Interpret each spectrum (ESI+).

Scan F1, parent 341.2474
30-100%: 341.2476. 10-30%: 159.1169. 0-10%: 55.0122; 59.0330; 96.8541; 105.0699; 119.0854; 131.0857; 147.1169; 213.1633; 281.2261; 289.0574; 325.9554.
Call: Best ion formula, uncertain: C23H33O2+. Estimated probability 0.87. tR 4.1 min.
Structure candidates, most likely first: CC=C1CCC2C(=C1C)CC1C2CC=C2CC(OC(C)=O)CCC21C as [M+H]+ 0.28 | C=C1CC2(C)CCC3C(CC=C4CC(OC(C)=O)CCC43C)C2C1=C as [M+H]+ 0.14 | C=CC1=CCC2C3CC=C4CC(OC(C)=O)CCC4(C)C3CCC12C as [M+H]+ 0.09 | CC(=O)OC1CCC2(C)C(=CCC3C4CCC(=CCO)C4(C)CCC32)C1 as [M+H-H2O]+ 0.05 | none of these 0.44

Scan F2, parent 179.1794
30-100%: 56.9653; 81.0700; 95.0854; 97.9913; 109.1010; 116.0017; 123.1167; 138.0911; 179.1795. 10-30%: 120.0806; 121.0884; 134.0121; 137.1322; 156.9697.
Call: Precursor loses C3H6 to 137.1322, C4H8 to 123.1167. Low-mass fragments fit 137.1322 C10H17+, 123.1167 C9H15+, 109.1010 C8H13+, 95.0854 C7H11+, 81.0700 C6H9+. tR 4.1 min.

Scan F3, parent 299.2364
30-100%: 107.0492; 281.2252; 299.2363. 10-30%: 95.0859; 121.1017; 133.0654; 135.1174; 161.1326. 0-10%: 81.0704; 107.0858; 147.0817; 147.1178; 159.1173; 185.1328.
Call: The ion is C21H31O+. Class: Steroids and steroid derivatives. Estimated probability 1.00. tR 4.2 min.
Structure candidates, most likely first: 5beta-pregnan-3,20-dione, CC(=O)C1CCC2C3CCC4CC(=O)CCC4(C)C3CCC12C as [M+H-H2O]+ 0.14 | C=CC1CCC2(C)C(=CCC3C4CCC(=O)C4(C)CCC32)C1 as [M+H]+ 0.06 | C=C1CC2C3CC=C4CC(C)CCC4(C)C3CCC2(C)C1=O as [M+H]+ 0.04 | CC12CCC3C(CCC4CCCCC43C)C1C=CC2=CC=O as [M+H]+ 0.04 | CC1=CC2=CCC3C(CCC4(C)C(C=O)CCC34)C2(C)CC1 as [M+H]+ 0.04 | none of these 0.68

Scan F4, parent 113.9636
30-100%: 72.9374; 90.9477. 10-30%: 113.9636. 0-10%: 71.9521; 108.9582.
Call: Probably not a sample metabolite as such: iron adduct ion, FeC2H4NO+. Estimated probability 0.96. tR 4.2 min.

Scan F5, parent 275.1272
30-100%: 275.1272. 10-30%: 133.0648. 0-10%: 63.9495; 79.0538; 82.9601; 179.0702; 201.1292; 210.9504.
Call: Best ion formula, uncertain: C16H19O4+. Estimated probability 0.84. tR 4.4 min.

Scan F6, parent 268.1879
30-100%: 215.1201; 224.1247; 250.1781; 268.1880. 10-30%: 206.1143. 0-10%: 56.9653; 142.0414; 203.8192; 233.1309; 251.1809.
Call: Best ion formula, uncertain: C13H27NNaO3+. A better scan would help confirm this. Estimated probability 0.86. tR 4.7 min.

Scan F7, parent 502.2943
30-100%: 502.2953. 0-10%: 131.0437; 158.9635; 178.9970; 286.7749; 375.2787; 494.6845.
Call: Best ion formula, uncertain: C27H45NNaO4S+. Another ion of the same compound would help confirm this. tR 4.8 min.

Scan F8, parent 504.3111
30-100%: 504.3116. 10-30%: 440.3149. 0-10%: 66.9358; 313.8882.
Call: Best ion formula, uncertain: C27H47NNaO4S+. A better scan would help confirm this. Estimated probability 0.70. tR 4.9 min.

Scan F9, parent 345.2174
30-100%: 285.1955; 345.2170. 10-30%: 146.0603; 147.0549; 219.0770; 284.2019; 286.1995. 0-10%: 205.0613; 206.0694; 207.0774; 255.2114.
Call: Ion C20H29N2O3+, likely [M+H]+ of C20H28N2O3; structure open. Estimated probability 0.84. tR 5.1 min.

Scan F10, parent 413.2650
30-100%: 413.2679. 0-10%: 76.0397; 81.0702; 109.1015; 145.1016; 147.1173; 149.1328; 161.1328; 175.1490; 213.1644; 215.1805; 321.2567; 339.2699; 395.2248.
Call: Best ion formula, uncertain: C24H38NaO4+. A better scan would help confirm this. Estimated probability 0.81. tR 5.1 min.
Structure candidates for C24H38O4 [M+Na]+, most likely first: 12-Ketolithocholic acid, CC(CCC(=O)O)C1CCC2C3CCC4CC(O)CCC4(C)C3CC(=O)C12C 0.13 | 3a,7k-chenodeoxy-cholic-acid, CC(CCC(=O)O)C1CCC2C3C(=O)CC4CC(O)CCC4(C)C3CCC12C 0.06 | CC(CCC(=O)O)C1CCC2C3CC(=O)C4CC(O)CCC4(C)C3CCC12C 0.04 | none of these 0.77

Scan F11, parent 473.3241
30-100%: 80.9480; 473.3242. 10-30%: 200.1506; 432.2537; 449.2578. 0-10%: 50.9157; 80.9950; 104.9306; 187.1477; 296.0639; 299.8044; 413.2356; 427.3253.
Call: Best ion formula, uncertain: C29H45O5+. A better scan would help confirm this. tR 5.2 min.

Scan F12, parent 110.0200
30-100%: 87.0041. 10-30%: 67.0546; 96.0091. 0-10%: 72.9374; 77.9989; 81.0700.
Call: No annotation. tR 5.4 min.

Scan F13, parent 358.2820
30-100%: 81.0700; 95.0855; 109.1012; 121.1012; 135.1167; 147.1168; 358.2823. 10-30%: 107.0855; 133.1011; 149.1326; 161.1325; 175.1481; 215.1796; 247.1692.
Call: Low-mass fragments fit 135.1167 C10H15+, 121.1012 C9H13+, 109.1012 C8H13+, 95.0855 C7H11+, 81.0700 C6H9+. tR 5.8 min.

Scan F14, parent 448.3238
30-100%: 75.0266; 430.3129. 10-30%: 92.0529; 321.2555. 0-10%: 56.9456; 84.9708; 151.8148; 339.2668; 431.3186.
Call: Best ion formula, uncertain: C27H46NO2S+. Estimated probability 0.58. tR 5.9 min.
Structure candidates for C27H47NO3S [M+H-H2O]+, most likely first: CSCCNC(=O)CCC(C)C1CCC2C3C(O)CC4CC(O)CCC4(C)C3CCC12C 0.41 | CSCCNC(=O)CCC(C)C1CCC2C3CCC4CC(O)CCC4(C)C3CC(O)C12C 0.05 | none of these 0.54

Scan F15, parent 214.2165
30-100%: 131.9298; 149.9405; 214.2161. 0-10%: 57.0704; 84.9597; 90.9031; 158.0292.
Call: Reads as inorganic or metal-containing ion. Estimated probability 0.80. tR 6.2 min.

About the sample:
Organism: Rattus norvegicus
Mass spectrometer: Q Exactive
Sample: extract: 50% MeOH; method: C18 reverse phase, positive mode, Q Exactive; material: cecum; setting: site MI
Title: CMI - SEED - Cecum Metabolomics
MassIVE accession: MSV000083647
